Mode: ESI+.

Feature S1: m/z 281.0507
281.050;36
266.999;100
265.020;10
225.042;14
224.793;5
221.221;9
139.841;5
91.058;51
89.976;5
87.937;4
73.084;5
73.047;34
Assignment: Reads as siloxane background ion. RT = 8.6 min

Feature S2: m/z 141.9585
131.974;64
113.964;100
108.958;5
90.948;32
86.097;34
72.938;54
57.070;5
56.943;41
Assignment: Reads as inorganic or metal-containing ion. RT = 8.6 min

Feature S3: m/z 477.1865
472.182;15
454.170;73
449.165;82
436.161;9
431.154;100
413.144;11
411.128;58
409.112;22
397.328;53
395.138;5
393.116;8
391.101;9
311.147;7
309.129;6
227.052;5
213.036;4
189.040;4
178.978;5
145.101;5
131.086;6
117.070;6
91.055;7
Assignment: Fragments with one fitting formula: 145.101 C11H13+, 131.086 C10H11+, 117.070 C9H9+, 91.055 C7H7+. No formula scored well. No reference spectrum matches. RT = 8.2 min

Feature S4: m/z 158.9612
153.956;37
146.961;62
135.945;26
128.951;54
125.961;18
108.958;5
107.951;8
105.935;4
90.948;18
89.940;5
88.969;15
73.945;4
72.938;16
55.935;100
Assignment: Reads as inorganic or metal-containing ion. RT = 8.5 min

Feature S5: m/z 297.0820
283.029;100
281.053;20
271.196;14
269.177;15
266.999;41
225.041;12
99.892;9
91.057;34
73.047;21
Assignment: Probably not a sample metabolite as such: iron adduct ion, FeC10H25O4S+. RT = 8.3 min

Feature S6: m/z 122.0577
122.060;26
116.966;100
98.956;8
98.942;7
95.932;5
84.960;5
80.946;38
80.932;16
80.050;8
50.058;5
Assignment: Reads as inorganic or metal-containing ion. RT = 8.4 min

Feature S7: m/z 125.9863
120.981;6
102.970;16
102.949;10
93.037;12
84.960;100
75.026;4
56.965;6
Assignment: Reads as inorganic or metal-containing ion. RT = 8.5 min

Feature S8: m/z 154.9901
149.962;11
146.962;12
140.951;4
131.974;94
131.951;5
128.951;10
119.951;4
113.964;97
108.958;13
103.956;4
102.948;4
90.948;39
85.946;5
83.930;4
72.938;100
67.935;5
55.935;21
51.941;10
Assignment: Reads as inorganic or metal-containing ion. RT = 8.3 min

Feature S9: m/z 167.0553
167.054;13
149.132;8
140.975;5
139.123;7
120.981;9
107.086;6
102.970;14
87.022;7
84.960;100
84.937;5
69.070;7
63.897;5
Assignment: Reads as inorganic or metal-containing ion. RT = 8.4 min

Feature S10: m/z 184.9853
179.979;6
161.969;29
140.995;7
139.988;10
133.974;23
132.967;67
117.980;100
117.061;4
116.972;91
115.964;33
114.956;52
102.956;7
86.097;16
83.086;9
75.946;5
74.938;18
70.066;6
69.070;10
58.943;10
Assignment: Reads as inorganic or metal-containing ion. RT = 8.1 min

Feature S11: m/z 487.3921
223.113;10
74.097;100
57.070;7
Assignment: Fragments with one fitting formula: 74.097 C4H12N+, 57.070 C4H9+. Candidate ion formulas, none certain: C27H55N2O3S+ 0.31. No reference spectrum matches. RT = 8.1 min

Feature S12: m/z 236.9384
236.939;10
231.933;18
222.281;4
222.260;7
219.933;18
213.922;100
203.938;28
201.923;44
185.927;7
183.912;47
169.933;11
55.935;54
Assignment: Reads as inorganic or metal-containing ion. RT = 8.5 min

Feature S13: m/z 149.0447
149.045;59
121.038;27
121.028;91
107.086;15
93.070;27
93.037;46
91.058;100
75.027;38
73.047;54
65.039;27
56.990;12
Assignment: No formula scored well. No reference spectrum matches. RT = 8.2 min

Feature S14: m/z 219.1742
219.174;100 C15H23O+ precursor
203.143;22 C14H19O+
176.000;4
157.989;3
121.101;4 C9H13+
119.086;6 C9H11+
75.003;3
67.948;3
58.065;4
Assignment: Ion C15H23O+, likely [M+H]+ of C15H22O; structure open. RT = 8.6 min.
Possible structures for C15H22O [M+H]+ (probability): Turmerone, CC(C)=CC(=O)CC(C)C1=CCC(C)=CC1: 0.28; Tumerone, CC(C)=CC(=O)CC(C)C1=CC=C(C)CC1: 0.05; none of these: 0.67

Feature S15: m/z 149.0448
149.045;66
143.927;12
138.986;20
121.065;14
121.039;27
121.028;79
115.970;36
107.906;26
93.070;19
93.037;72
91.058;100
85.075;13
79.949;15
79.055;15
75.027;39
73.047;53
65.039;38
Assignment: Fragments with one fitting formula: 79.055 C6H7+. No formula scored well. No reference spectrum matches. RT = 8.6 min

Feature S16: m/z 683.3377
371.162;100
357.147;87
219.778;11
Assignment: Candidate ion formulas, none certain: C29H57NaO14P+ 0.10. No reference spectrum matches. RT = 8.1 min

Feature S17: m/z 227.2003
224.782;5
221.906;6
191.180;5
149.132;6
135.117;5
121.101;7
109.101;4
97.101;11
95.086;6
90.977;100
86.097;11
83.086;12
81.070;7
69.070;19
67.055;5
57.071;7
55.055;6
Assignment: Fragments with one fitting formula: 97.101 C7H13+, 95.086 C7H11+, 83.086 C6H11+, 81.070 C6H9+, 69.070 C5H9+. No formula scored well. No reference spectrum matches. RT = 8.4 min

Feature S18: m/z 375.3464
224.795;5
151.096;10 C6H15O4+
133.085;9
107.070;5 C4H11O3+
89.060;100
85.102;18 C6H13+
71.086;34 C5H11+
57.070;39 C4H9+
Assignment: Tentatively 1-[2-[2-(2-butoxyethoxy)ethoxy]ethoxy]dodecane, CCCCCCCCCCCCOCCOCCOCCOCCCC or a related isomer (C22H46O4, [M+H]+). Likely class: Organooxygen compounds. RT = 8.1 min.
Possible structures for C22H46O4 [M+H]+ (probability): 1-[2-[2-(2-butoxyethoxy)ethoxy]ethoxy]dodecane, CCCCCCCCCCCCOCCOCCOCCOCCCC: 0.37; 2-[2-(2-hexadecoxyethoxy)ethoxy]ethanol, CCCCCCCCCCCCCCCCOCCOCCOCCO: 0.09; none of these: 0.54

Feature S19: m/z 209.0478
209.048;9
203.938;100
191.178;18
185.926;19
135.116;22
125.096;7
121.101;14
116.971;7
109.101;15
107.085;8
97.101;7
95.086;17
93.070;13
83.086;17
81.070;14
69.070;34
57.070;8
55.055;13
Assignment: Fragments with one fitting formula: 93.070 C7H9+, 83.086 C6H11+, 81.070 C6H9+, 69.070 C5H9+, 57.070 C4H9+, 55.055 C4H7+. No formula scored well. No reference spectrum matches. RT = 8.4 min

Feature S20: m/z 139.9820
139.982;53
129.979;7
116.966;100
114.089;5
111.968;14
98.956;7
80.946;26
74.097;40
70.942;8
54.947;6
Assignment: Reads as inorganic or metal-containing ion. RT = 8.6 min

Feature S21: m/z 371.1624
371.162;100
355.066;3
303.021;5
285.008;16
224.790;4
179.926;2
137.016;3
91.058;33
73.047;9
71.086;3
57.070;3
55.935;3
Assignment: Reads as siloxane background ion. RT = 8.3 min

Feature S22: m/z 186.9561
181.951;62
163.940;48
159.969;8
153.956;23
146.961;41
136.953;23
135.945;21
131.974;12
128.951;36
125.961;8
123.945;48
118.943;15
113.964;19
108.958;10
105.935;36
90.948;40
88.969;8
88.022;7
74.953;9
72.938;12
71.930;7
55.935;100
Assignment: Reads as inorganic or metal-containing ion. RT = 8.4 min

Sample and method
Organism: Streptomyces sp.
MS platform: Q Exactive HF
Data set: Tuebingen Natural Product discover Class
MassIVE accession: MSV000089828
